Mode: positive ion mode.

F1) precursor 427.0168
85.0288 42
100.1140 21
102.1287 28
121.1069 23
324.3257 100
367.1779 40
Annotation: Fragments with one fitting formula: 102.1287 C6H16N+, 85.0288 C4H5O2+. No confident formula. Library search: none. It comes off at 147 s.

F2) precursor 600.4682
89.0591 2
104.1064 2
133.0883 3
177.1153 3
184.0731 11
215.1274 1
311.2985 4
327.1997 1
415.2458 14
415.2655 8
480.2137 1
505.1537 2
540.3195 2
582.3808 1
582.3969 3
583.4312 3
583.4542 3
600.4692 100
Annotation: Fragments with one fitting formula: 104.1064 C5H14NO+, 89.0591 C4H9O2+. No confident formula. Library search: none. It comes off at 146 s.

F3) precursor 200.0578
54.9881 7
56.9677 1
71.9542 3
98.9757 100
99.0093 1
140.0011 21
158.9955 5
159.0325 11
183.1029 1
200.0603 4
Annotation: Probably not a sample metabolite as such: calcium adduct ion, CaC7H14NO3+. It comes off at 155 s.

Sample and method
Sample origin: Mus musculus
Health: control
Enos background: +/+
Genotype: db/m
Material: sciatic nerve
Study: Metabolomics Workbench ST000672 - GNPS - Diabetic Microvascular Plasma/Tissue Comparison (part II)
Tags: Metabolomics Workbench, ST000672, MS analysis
